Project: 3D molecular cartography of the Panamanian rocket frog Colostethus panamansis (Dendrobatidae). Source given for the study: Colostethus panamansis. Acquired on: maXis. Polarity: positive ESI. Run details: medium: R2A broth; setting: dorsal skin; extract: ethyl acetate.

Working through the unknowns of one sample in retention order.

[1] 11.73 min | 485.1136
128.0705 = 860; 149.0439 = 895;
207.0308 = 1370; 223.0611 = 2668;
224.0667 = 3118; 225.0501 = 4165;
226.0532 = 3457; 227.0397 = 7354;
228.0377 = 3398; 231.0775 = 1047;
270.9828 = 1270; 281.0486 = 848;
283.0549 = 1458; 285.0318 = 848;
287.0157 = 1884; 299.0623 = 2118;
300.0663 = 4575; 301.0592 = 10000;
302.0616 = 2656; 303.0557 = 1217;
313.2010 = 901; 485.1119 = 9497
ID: Best ion formula, uncertain: C23H21F3N2NaO3S+. This ion alone may not settle the call. Confidence 0.88.
Peak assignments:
- 128.0705 = C6H10NO2+
- 149.0439 = C6H10FOS+
- 485.1119 = C23H21F3N2NaO3S+ precursor

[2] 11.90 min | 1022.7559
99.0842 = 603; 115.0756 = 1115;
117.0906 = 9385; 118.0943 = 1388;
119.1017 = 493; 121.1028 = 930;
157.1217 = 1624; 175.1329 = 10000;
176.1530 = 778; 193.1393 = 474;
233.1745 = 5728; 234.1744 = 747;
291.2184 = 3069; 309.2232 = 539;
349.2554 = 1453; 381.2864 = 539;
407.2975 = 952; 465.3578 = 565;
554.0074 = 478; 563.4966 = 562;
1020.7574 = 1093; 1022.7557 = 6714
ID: Likely CC(O)COC(C)COC(C)COC(C)COC(C)COC(C)COC(C)COC(C)COC(C)COC(C)COC(C)COC(C)COC(C)COC(C)COC(C)COC(C)COC(C)CO (C51H104O18, [M+NH4]+). Confidence 0.71.
Ranked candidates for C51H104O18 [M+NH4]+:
- CC(O)COC(C)COC(C)COC(C)COC(C)COC(C)COC(C)COC(C)COC(C)COC(C)COC(C)COC(C)COC(C)COC(C)COC(C)COC(C)COC(C)CO, p=71%
- not listed, p=29%
Peak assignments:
- 115.0756 = C6H11O2+
- 117.0906 = C6H13O2+
- 121.1028 = C9H13+
- 157.1217 = C9H17O2+
- 175.1329 = C9H19O3+
- 233.1745 = C12H25O4+
- 291.2184 = C15H31O5+
- 309.2232 = C22H29O+
- 381.2864 = C19H41O7+ (piece *COC(C)COC(C)COC(C)COC(C)COC(C)COC(C)CO)
- 465.3578 = C28H49O5+
- 1022.7557 = C51H108NO18+ precursor

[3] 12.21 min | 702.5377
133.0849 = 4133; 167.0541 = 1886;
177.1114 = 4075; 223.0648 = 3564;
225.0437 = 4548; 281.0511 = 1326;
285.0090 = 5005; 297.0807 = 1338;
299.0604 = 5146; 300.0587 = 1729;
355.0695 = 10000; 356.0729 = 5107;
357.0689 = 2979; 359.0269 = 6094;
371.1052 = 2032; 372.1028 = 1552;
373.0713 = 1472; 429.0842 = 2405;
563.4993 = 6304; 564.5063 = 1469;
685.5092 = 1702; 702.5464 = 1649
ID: Neutral losses: NH3 to 685.5092.

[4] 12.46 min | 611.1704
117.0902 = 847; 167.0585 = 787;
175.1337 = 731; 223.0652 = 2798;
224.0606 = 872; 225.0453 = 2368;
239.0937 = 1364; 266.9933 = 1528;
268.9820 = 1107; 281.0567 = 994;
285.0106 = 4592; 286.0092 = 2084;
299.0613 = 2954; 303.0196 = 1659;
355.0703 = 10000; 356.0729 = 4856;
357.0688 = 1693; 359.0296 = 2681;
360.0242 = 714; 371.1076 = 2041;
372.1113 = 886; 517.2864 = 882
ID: Likely siloxane background ion. Confidence 0.95.

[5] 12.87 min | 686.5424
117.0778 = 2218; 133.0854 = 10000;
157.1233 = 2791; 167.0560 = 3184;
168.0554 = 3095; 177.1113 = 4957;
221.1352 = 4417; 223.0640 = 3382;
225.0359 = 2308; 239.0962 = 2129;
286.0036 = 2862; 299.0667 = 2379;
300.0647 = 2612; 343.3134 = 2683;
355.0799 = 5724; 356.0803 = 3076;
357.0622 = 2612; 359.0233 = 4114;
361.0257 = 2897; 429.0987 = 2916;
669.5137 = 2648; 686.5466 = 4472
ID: Best ion formula, uncertain: C35H76NO11+.

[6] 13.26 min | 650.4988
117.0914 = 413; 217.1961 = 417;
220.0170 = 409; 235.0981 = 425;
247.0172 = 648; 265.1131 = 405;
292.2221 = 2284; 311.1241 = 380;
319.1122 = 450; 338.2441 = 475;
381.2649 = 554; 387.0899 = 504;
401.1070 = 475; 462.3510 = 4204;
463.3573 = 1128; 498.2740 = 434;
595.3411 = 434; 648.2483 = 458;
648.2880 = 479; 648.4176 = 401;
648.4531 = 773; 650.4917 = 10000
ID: Formula candidates: C38H68NO7+ (score 0.26, explains 59%).

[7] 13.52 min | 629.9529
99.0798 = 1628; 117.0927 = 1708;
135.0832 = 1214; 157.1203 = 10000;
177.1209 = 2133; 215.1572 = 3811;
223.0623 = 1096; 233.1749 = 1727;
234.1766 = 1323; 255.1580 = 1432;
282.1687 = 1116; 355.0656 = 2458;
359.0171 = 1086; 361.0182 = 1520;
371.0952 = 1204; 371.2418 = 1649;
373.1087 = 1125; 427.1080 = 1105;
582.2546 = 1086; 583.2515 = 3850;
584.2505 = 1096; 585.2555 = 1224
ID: By mass alone: 117.0927 C6H13O2+.

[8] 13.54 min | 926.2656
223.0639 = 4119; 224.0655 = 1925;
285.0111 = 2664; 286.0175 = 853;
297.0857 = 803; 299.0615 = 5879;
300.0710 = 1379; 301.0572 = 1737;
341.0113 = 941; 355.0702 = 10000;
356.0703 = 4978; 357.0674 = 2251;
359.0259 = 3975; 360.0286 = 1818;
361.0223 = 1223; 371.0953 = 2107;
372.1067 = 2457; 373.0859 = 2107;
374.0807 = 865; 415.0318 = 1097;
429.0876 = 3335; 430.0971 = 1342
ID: Likely siloxane background ion. Confidence 0.95.

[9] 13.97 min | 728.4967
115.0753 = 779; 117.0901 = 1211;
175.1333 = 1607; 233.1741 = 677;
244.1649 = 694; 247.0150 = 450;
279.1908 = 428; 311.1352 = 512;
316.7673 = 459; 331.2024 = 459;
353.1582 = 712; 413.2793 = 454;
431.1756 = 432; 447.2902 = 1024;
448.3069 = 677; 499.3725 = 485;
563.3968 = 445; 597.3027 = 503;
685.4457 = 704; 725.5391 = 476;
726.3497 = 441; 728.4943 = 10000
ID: Formula candidates: C39H70NO11+ (score 0.15, explains 78%).

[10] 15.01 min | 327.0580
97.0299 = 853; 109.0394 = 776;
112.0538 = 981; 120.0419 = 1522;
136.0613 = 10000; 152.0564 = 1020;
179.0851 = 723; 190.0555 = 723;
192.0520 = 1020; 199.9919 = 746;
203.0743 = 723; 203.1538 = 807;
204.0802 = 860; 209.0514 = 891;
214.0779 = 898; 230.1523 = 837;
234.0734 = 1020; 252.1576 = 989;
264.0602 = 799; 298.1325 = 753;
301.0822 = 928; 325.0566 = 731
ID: Formula candidates: C12H15N4O3S2+ (score 0.10, explains 74%).

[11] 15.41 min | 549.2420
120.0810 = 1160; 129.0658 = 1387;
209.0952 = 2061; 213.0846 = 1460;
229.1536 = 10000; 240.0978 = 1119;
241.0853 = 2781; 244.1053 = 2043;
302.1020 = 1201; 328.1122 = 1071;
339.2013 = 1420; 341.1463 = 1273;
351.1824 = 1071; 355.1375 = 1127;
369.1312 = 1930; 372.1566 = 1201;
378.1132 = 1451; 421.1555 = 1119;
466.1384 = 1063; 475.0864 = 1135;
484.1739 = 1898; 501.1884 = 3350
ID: Unassigned.

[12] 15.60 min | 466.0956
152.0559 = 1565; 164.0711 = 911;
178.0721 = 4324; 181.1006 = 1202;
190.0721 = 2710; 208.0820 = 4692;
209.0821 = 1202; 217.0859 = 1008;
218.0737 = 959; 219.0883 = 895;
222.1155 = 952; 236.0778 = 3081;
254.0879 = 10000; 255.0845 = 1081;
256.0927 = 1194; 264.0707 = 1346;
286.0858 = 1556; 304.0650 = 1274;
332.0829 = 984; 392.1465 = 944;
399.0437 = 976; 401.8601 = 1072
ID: Best ion formula, uncertain: C14H21N5O11P+. A better scan would help confirm this. Confidence 0.73.
Ranked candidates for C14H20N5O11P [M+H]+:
- O=C(O)C(CCO)Nc1nc2c(ncn2C2OC(COP(=O)(O)O)C(O)C2O)c(=O)[nH]1, p=13%
- CC(Nc1nc2c(ncn2C2OC(COP(=O)(O)O)C(O)C2O)c(=O)[nH]1)C(O)C(=O)O (in silico), p=4%
- not listed, p=83%

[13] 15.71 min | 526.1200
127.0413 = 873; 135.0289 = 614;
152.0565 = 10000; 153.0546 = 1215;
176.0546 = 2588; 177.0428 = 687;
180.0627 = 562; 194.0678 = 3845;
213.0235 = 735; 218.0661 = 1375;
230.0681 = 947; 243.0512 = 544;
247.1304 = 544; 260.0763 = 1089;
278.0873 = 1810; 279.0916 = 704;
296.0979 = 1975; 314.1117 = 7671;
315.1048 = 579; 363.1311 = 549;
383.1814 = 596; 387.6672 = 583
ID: Ion C16H25N5O13P+, likely [M+H]+ of C16H24N5O13P; structure open. Class: Purine nucleotides. Confidence 0.80.

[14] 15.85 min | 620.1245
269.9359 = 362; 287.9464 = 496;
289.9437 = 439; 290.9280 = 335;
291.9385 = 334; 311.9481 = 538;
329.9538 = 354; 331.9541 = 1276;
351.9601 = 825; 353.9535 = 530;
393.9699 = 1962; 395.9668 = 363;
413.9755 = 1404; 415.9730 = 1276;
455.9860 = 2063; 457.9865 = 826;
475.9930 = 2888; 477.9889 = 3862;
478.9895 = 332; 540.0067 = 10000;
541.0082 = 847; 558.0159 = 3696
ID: Likely inorganic or metal-containing ion. Confidence 0.80.

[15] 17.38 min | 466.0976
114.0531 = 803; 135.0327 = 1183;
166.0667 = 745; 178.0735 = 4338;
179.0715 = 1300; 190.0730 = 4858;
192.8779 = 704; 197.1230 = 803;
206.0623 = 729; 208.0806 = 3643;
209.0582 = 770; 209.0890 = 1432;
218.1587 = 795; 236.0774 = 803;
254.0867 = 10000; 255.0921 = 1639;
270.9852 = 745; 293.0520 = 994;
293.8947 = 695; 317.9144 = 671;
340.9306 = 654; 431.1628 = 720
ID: Ion C14H21N5O11P+, likely [M+H]+ of C14H20N5O11P; structure open. Class: Purine nucleotides. Confidence 0.82.
Ranked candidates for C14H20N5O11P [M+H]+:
- O=C(O)C(CCO)Nc1nc2c(ncn2C2OC(COP(=O)(O)O)C(O)C2O)c(=O)[nH]1, p=19%
- CC(Nc1nc2c(ncn2C2OC(COP(=O)(O)O)C(O)C2O)c(=O)[nH]1)C(O)C(=O)O (in silico), p=7%
- not listed, p=74%
Peak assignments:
- 166.0667 = C12H8N+
- 209.0890 = C5H13N4O5+

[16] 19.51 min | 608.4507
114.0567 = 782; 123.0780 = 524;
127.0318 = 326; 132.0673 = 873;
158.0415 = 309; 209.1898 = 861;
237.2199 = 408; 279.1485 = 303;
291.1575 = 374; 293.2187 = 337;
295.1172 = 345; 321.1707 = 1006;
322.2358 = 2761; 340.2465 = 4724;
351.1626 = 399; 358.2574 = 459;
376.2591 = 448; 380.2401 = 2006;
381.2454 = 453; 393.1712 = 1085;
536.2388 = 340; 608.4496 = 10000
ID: Ion C33H63NNaO7+, likely [M+Na]+ of C33H63NO7; structure open. This ion alone may not settle the call. Confidence 0.87.
Peak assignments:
- 114.0567 = C5H8NO2+
- 123.0780 = C6H12NaO+
- 132.0673 = C5H10NO3+
- 158.0415 = C4H9NNaO4+
- 380.2401 = C19H35NNaO5+
- 608.4496 = C33H63NNaO7+ precursor

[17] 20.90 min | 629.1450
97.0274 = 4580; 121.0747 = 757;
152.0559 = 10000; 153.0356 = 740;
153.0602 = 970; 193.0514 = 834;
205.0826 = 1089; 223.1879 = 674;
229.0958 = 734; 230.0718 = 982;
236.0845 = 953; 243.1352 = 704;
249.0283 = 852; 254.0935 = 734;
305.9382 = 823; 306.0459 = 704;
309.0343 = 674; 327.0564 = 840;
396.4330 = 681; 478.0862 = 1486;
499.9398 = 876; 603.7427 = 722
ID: Best ion formula, uncertain: C20H26N10O12P+. Confidence 0.57.
Ranked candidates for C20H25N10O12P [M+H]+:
- Nc1nc2c(ncn2C2OC(COP(=O)(O)OC3C(CO)OC(n4cnc5c(=O)[nH]c(N)nc54)C3O)C(O)C2O)c(=O)[nH]1, p=30%
- Nc1nc2c(ncn2C2OC(COP(=O)(O)OC3C(O)C(CO)OC3n3cnc4c(=O)[nH]c(N)nc43)C(O)C2O)c(=O)[nH]1, p=6%
- Nc1nc2c(ncn2C2OC(COP(=O)(O)OCC3OC(n4cnc5c(=O)[nH]c(N)nc54)C(O)C3O)C(O)C2O)c(=O)[nH]1, p=5%
- not listed, p=59%
Peak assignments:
- 121.0747 = C7H9N2+
